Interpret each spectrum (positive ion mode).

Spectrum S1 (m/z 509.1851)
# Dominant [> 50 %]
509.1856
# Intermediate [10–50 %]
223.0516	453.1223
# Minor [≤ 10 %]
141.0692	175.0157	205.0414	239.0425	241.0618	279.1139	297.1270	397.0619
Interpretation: Likely metal adduct ion. It comes off at 4.7 min.

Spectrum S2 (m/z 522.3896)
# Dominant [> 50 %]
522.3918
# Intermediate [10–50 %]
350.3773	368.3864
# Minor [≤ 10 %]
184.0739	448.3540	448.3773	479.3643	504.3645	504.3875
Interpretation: Assigned ions: 448.3540 C24H51NO4P+, 368.3864 C24H50NO+, 350.3773 C24H48N+. Tentatively the lipid LPE O-22:1 (C27H56NO6P, [M+H]+). It comes off at 4.7 min.

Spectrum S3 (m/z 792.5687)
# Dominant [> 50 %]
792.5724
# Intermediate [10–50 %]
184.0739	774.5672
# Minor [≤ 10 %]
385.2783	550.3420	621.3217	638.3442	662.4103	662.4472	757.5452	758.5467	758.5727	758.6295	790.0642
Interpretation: Peaks explained: 774.5672 C42H81NO9P+, 184.0739 C5H15NO4P+. Probably PC 34:1;O2, C42H82NO10P, as [M+H]+. It comes off at 4.7 min.

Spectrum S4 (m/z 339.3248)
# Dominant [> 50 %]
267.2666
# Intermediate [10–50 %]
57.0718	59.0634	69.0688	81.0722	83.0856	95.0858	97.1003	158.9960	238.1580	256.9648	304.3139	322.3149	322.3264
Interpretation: Low-mass fragments fit 97.1003 C7H13+, 95.0858 C7H11+, 83.0856 C6H11+, 69.0688 C5H9+. It comes off at 4.9 min.

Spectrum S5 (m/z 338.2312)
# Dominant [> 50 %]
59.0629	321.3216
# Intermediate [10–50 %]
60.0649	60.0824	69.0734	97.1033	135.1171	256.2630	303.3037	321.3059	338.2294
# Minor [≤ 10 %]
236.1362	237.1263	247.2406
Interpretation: Best ion formula, uncertain: C19H32NO4+. This spectrum alone may not be enough to confirm it. It comes off at 4.9 min.

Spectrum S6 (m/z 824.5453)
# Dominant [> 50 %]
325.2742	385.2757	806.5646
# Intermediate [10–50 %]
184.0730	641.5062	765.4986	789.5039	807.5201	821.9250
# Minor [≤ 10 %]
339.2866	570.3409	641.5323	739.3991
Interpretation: Losses from the precursor: NH3 to 807.5201. Fragments: 385.2757 C25H37O3+, 325.2742 C20H37O3+. Best ion formula, uncertain: C45H79NO10P+. Likely class: Glycerophospholipids. It comes off at 5.0 min.

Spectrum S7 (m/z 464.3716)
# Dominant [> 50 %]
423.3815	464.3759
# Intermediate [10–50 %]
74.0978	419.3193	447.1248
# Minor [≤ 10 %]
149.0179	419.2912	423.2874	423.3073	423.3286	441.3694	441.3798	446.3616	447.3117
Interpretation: Best ion formula, uncertain: C28H50NO4+. This spectrum alone may not be enough to confirm it. It comes off at 5.0 min.

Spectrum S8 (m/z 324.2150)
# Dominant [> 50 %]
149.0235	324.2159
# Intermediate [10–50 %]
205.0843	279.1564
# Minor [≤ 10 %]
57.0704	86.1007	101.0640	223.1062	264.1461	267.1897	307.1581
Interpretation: Best ion formula, uncertain: C18H30NO4+. This scan alone may not settle the call. It comes off at 5.1 min.

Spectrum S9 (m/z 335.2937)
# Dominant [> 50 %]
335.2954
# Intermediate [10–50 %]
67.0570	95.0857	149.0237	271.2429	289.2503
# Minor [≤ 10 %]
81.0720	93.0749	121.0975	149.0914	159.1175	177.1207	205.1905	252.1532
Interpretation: Fragment formulas: 271.2429 C20H31+, 159.1175 C12H15+, 95.0857 C7H11+. Probably FA 20:3 ethyl ester, C22H38O2, as [M+H]+. It comes off at 5.1 min.

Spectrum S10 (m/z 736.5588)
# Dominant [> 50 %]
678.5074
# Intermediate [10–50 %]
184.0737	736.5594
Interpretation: Best ion formula, uncertain: C44H71N7NaO+. It comes off at 5.2 min.

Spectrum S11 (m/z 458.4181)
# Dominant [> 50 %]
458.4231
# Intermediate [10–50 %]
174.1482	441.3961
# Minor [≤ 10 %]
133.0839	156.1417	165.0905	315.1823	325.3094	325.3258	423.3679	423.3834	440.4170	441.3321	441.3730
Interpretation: Losses from the precursor: H2O + NH3 to 423.3834. Formula candidates: C27H56NO4+ (score 0.74, explains 50%). Assuming C27H56NO4+: fragments: 441.3961 C27H53O4+, 423.3834 C27H51O3+, 174.1482 C9H20NO2+. It comes off at 5.2 min.

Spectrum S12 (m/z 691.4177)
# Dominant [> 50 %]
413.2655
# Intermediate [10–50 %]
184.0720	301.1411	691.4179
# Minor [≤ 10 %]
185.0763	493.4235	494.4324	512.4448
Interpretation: Fragments: 413.2655 C24H38NaO4+, 301.1411 C16H22NaO4+. Likely formula C40H60O8 ([M+Na]+, ion C40H60NaO8+). It comes off at 5.2 min.

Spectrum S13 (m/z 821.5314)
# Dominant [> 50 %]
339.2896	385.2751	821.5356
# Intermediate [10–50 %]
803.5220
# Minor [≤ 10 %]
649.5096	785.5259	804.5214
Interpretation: Losses from the precursor: H2O to 803.5220. Main product ions: 385.2751 C25H37O3+, 339.2896 C21H39O3+. Best ion formula, uncertain: C46H78O10P+. It comes off at 5.3 min.

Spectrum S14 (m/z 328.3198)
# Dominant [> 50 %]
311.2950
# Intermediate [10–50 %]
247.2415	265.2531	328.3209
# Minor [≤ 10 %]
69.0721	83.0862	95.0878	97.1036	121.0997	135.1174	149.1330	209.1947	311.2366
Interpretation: Losses from the precursor: NH3 to 311.2950. Fragment formulas: 311.2950 C20H39O2+, 265.2531 C18H33O+, 247.2415 C18H31+. Probably FA 18:1 ethyl ester, C20H38O2, as [M+NH4]+. It comes off at 5.3 min.

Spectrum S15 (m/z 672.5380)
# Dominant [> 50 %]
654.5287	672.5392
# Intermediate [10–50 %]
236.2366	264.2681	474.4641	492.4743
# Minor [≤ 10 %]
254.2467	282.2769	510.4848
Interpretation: Losses from the precursor: H2O to 654.5287, C6H12O6 to 492.4743. Peaks explained: 654.5287 C38H72NO7+, 492.4743 C32H62NO2+, 236.2366 C16H30N+. Probably HexCer 32:1;O2, C38H73NO8, as [M+H]+. It comes off at 5.5 min.

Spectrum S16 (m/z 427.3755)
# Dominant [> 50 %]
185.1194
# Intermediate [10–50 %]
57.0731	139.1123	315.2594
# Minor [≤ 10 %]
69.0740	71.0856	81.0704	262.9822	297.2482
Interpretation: Best ion formula, uncertain: C26H51O4+. This scan alone may not settle the call. It comes off at 5.5 min.

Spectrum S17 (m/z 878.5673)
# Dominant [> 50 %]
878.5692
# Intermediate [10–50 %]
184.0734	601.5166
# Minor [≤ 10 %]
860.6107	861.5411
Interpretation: Losses from the precursor: NH3 to 861.5411. Best ion formula, uncertain: C45H85NO13P+. This scan alone may not settle the call. It comes off at 5.6 min.

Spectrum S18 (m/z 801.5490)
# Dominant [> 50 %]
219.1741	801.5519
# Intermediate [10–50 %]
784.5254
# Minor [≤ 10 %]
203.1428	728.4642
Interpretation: Losses from the precursor: NH3 to 784.5254. Peaks explained: 784.5254 C48H70N3O6+, 728.4642 C44H62N3O6+, 219.1741 C15H23O+. [M+NH4]+ of C48H69N3O6; best candidate, uncertain: Irganox 3114, CC(C)(C)c1cc(Cn2c(=O)n(Cc3cc(C(C)(C)C)c(O)c(C(C)(C)C)c3)c(=O)n(Cc3cc(C(C)(C)C)c(O)c(C(C)(C)C)c3)c2=O)cc(C(C)(C)C)c1O. Likely class: Benzene and substituted derivatives. It comes off at 5.6 min.
Possible structures for C48H69N3O6 [M+NH4]+ (probability): Irganox 3114, CC(C)(C)c1cc(Cn2c(=O)n(Cc3cc(C(C)(C)C)c(O)c(C(C)(C)C)c3)c(=O)n(Cc3cc(C(C)(C)C)c(O)c(C(C)(C)C)c3)c2=O)cc(C(C)(C)C)c1O: 0.66 | none of these: 0.34

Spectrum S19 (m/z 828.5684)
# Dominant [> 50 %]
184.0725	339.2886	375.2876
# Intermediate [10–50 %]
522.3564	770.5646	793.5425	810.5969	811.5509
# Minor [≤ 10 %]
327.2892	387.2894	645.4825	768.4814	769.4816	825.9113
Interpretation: Main product ions: 375.2876 C24H39O3+, 339.2886 C21H39O3+, 184.0725 C5H15NO4P+. Tentatively the lipid PS 39:3 (C45H82NO10P, [M+H]+). It comes off at 5.7 min.

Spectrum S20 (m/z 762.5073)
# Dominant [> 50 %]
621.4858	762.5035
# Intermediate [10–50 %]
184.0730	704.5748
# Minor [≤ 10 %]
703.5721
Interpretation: Composition C43H73NO8P+; not identified further. It comes off at 5.8 min.

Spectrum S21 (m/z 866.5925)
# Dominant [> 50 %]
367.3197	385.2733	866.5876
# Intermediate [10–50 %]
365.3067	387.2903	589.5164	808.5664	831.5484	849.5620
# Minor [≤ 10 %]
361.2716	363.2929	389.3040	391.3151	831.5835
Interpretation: Likely formula C48H81O10P ([M+NH4]+, ion C48H85NO10P+). Likely class: Glycerophospholipids. It comes off at 5.8 min.

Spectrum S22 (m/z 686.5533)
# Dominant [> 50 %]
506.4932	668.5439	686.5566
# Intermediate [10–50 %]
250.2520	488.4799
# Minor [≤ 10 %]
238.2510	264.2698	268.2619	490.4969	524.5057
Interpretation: Losses from the precursor: H2O to 668.5439, C6H12O6 to 506.4932. Main product ions: 668.5439 C39H74NO7+, 506.4932 C33H64NO2+, 488.4799 C33H62NO+, 250.2520 C17H32N+. Tentatively the lipid HexCer 33:1;O2 (C39H75NO8, [M+H]+). It comes off at 5.9 min.

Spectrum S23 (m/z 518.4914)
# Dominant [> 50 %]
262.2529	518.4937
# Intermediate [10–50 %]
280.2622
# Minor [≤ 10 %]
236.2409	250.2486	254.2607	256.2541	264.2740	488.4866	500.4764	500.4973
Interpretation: Likely formula C34H65NO3 ([M+H-H2O]+, ion C34H64NO2+). Likely class: Sphingolipids. This scan alone may not settle the call. It comes off at 6.4 min.

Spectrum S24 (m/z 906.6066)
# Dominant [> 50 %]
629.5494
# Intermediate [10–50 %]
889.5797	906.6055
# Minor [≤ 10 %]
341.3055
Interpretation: Losses from the precursor: NH3 to 889.5797. Tentatively the lipid PI 38:3 (C47H85O13P, [M+NH4]+). It comes off at 6.5 min.

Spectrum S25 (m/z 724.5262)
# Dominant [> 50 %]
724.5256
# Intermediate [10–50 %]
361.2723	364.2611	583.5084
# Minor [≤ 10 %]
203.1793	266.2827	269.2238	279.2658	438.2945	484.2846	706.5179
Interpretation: Losses from the precursor: C2H8NO4P to 583.5084. Fragments: 706.5179 C41H73NO6P+, 583.5084 C39H67O3+, 484.2846 C25H43NO6P+, 361.2723 C23H37O3+, 203.1793 C15H23+. Tentatively the lipid PE O-36:5 (C41H74NO7P, [M+H]+). It comes off at 6.7 min.

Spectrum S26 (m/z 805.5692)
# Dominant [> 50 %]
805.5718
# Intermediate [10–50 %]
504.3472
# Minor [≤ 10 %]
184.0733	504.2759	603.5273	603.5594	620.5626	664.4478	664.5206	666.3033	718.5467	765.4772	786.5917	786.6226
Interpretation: Assigned ions: 620.5626 C39H74NO4+, 504.3472 C26H51NO6P+, 184.0733 C5H15NO4P+. Best ion formula, uncertain: C42H82N2O10P+. It comes off at 6.7 min.

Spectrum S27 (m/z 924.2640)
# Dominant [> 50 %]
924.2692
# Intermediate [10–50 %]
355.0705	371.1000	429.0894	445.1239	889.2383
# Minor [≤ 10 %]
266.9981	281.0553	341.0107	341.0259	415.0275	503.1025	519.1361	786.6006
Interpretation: Likely siloxane background ion. It comes off at 6.8 min.

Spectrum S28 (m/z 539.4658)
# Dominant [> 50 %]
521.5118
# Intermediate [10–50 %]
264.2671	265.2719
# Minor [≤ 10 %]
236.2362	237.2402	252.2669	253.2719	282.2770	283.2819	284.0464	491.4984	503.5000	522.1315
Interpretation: Best ion formula, uncertain: C33H63O5+. Much of the strong signal is not assigned to this ion. It comes off at 6.9 min.

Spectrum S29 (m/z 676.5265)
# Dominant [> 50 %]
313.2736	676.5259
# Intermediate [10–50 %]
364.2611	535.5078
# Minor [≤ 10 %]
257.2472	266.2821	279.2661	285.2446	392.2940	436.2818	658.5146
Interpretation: Losses from the precursor: C2H8NO4P to 535.5078. Tentatively the lipid PE O-32:1 (C37H74NO7P, [M+H]+). It comes off at 7.1 min.

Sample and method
Organism: Homo sapiens
Genotype: PPP1R3B knockdown (shRNA 2640)
Material: cultured hepatoma cells
Method: positive mode QTOF lipidomics
Medium: delipidated serum DMEM
Strain: HuH-7 Lok
Time: 24 h
Treatment: oleic acid 200 uM
Study: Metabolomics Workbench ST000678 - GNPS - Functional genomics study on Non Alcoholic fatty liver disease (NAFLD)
